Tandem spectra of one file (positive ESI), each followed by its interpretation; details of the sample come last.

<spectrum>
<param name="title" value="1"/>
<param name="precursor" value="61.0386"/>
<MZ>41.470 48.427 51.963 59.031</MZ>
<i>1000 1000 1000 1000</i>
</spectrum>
The ion is CH5N2O+. A better scan would help confirm this. Much of the strong signal is not assigned to this ion. Retention time: 0.5 min. CE 20.

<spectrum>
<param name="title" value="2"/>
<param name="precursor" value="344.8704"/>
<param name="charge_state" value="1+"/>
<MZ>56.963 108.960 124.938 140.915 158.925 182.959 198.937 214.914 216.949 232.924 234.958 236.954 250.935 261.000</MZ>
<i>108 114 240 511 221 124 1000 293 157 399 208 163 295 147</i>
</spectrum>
Likely inorganic or metal-containing ion. Confidence 0.65. Retention time: 0.8 min. CE 20.

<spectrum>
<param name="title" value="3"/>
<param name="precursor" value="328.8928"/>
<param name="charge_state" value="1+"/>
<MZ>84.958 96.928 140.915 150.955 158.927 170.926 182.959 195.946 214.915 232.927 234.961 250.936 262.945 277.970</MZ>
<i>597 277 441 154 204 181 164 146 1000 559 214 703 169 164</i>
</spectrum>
Likely inorganic or metal-containing ion. Confidence 0.65. Retention time: 0.7 min. CE 20.

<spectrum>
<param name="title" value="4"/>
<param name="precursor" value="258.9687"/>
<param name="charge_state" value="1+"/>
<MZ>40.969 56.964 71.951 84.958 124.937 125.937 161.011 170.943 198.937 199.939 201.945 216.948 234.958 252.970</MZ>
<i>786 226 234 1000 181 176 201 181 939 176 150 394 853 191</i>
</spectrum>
Likely inorganic or metal-containing ion. Confidence 0.65. Retention time: 0.7 min. CE 20.

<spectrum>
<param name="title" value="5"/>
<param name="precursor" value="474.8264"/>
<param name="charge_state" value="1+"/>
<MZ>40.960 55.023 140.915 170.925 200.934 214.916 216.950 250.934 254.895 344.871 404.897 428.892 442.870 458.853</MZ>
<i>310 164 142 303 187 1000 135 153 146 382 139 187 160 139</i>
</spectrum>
Likely inorganic or metal-containing ion. Confidence 0.65. Retention time: 0.8 min. CE 20.

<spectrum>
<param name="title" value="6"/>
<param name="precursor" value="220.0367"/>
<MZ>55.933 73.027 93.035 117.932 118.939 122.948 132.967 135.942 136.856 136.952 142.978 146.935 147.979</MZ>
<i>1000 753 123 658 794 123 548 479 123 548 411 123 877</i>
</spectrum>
Likely inorganic or metal-containing ion. Confidence 0.65. Retention time: 0.6 min. CE 20.

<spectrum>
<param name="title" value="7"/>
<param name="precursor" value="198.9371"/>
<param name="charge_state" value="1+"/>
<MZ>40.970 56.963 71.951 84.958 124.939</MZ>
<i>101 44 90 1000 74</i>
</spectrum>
Likely inorganic or metal-containing ion. Confidence 0.80. Retention time: 0.7 min. CE 20.

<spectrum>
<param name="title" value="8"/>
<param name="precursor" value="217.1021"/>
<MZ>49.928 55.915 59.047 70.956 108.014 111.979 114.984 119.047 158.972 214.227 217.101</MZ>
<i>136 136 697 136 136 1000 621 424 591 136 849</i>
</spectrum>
Likely inorganic or metal-containing ion. A better scan would help confirm this. Confidence 0.78. Retention time: 0.6 min. CE 20.

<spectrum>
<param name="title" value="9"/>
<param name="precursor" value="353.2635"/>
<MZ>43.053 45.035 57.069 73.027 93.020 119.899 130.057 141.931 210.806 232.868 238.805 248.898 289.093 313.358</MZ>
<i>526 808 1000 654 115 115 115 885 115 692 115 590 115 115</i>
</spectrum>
Small ions: 73.027 C3H5O2+, 57.069 C4H9+, 45.035 C2H5O+, 43.053 C3H7+. Retention time: 0.5 min. CE 20.

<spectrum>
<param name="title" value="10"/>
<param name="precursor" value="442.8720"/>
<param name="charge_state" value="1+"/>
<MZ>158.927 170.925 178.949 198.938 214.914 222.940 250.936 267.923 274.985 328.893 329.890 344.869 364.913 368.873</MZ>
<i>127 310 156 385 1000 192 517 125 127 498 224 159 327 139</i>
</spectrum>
Likely inorganic or metal-containing ion. Confidence 0.65. Retention time: 0.8 min. CE 20.

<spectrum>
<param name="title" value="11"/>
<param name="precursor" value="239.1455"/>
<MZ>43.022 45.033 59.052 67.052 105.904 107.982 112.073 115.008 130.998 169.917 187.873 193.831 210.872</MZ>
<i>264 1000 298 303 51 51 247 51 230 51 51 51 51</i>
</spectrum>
The ion is C10H23O6+. A better scan would help confirm this. Retention time: 0.6 min. CE 20.

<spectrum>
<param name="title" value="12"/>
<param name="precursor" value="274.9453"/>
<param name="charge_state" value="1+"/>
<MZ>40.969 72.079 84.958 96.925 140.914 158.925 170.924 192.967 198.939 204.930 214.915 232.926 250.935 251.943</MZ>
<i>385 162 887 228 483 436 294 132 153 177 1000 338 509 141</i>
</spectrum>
Likely inorganic or metal-containing ion. Confidence 0.80. Retention time: 0.8 min. CE 20.

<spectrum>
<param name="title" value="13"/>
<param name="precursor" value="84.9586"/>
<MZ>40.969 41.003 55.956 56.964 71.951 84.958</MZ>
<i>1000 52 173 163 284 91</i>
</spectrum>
Likely inorganic or metal-containing ion. Confidence 0.80. Retention time: 0.7 min. CE 20.

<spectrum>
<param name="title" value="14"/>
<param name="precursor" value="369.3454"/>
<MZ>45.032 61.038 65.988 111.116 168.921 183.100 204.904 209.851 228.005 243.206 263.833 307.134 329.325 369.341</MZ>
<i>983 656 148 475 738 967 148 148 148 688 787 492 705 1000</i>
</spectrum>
Small ions: 111.116 C8H15+, 45.032 C2H5O+. Retention time: 0.6 min. CE 20.

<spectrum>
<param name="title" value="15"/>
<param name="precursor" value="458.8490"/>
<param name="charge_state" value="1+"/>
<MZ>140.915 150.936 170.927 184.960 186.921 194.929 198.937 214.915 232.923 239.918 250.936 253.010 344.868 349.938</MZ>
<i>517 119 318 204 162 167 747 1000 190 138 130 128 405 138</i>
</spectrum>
Likely inorganic or metal-containing ion. Confidence 0.65. Retention time: 0.7 min. CE 20.

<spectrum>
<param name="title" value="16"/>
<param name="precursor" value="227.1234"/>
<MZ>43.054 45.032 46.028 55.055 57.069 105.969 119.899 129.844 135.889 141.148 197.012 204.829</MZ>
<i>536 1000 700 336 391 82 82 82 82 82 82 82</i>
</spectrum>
Tentative composition C12H19O4+. A better scan would help confirm this. Confidence 0.76. Retention time: 0.6 min. CE 20.
Peaks:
- 57.069 C4H9+
- 55.055 C4H7+
- 45.032 C2H5O+
- 43.054 C3H7+

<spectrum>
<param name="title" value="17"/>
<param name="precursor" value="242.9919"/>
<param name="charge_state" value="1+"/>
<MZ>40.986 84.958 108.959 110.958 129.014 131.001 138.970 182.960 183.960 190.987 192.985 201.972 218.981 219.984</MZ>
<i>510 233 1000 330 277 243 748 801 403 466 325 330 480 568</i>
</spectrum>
Likely inorganic or metal-containing ion. Confidence 0.65. Retention time: 0.7 min. CE 20.

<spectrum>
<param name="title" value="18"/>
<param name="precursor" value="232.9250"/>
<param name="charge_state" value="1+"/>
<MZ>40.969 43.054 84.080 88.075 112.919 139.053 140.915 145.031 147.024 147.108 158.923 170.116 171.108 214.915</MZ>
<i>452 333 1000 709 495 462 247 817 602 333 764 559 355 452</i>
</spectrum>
Precursor loses H2O to 214.915. Retention time: 0.8 min. CE 20.

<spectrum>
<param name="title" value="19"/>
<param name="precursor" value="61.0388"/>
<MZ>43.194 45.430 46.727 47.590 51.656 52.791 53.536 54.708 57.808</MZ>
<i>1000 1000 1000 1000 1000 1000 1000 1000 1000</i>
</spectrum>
Tentative composition CH5N2O+. A better scan would help confirm this. Much of the strong signal is not assigned to this ion. Retention time: 0.6 min. CE 20.

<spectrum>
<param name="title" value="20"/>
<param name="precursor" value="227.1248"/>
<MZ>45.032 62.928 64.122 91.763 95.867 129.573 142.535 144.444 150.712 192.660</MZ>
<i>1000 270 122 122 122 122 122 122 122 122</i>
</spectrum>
Tentative composition C12H19O4+. A better scan would help confirm this. Much of the strong signal is not assigned to this ion. Retention time: 0.6 min. CE 20.

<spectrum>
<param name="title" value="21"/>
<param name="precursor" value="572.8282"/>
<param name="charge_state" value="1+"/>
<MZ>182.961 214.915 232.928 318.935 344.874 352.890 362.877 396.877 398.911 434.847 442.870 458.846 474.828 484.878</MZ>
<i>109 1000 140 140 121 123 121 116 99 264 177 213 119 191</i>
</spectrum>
Likely inorganic or metal-containing ion. Confidence 0.65. Retention time: 0.8 min. CE 20.

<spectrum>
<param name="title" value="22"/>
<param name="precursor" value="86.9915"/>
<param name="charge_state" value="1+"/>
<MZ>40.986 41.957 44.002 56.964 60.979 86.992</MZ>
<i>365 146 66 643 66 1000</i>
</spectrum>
Likely inorganic or metal-containing ion. Confidence 0.65. Retention time: 0.7 min. CE 20.

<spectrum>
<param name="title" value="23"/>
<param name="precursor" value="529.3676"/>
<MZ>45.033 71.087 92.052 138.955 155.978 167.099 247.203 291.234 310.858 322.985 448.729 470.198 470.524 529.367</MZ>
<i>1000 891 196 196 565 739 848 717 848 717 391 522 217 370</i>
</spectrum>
Small ions: 71.087 C5H11+, 45.033 C2H5O+. Retention time: 0.7 min. CE 20.

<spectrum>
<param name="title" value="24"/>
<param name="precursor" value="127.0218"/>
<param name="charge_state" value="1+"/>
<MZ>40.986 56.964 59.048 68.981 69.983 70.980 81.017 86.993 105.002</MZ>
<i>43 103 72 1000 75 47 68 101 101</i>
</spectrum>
Probably not a sample metabolite as such: magnesium adduct ion, MgC4H7O3+. Confidence 0.72. Retention time: 0.7 min. CE 20.

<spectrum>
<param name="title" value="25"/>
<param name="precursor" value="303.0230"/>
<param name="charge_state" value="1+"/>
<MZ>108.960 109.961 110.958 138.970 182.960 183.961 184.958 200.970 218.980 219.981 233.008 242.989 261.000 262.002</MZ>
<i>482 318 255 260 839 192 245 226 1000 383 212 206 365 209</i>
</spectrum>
Likely inorganic or metal-containing ion. Confidence 0.80. Retention time: 0.7 min. CE 20.

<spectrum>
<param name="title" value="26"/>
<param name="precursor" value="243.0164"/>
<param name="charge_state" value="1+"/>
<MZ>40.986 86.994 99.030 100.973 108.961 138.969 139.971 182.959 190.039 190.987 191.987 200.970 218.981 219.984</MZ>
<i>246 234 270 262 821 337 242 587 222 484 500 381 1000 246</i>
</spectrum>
Likely inorganic or metal-containing ion. Confidence 0.65. Retention time: 0.7 min. CE 20.

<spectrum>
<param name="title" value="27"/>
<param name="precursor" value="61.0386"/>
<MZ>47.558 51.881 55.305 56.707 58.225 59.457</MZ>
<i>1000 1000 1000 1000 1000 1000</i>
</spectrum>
The ion is CH5N2O+. A better scan would help confirm this. Much of the strong signal is not assigned to this ion. Retention time: 0.6 min. CE 20.

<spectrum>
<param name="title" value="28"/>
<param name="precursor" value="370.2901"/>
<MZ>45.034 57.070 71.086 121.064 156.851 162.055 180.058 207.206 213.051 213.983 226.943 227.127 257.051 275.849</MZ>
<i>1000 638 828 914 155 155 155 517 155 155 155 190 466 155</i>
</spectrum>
Tentative formulas, best first: C21H40NO4+ (54% of fragment height). Small ions: 71.086 C5H11+, 57.070 C4H9+, 45.034 C2H5O+. Retention time: 0.6 min. CE 20.

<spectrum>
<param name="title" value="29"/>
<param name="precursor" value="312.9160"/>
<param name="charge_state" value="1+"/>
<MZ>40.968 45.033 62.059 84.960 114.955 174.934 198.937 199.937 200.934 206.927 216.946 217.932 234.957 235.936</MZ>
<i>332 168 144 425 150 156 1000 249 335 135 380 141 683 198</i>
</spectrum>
Likely inorganic or metal-containing ion. Confidence 0.65. Retention time: 0.8 min. CE 20.

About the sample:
Source: Homo sapiens
Acquired on: Bruker TIMS tof MS
Material: urine
Extract: untreated raw urine
This injection: factor: Metabolite peak Area; chromatography: Reversed phase; Bruker Intensity Solo 1.8 C18-2 (2.1 × 100 mm 1.8 μm 90 Å); sample source: Urine
Dataset: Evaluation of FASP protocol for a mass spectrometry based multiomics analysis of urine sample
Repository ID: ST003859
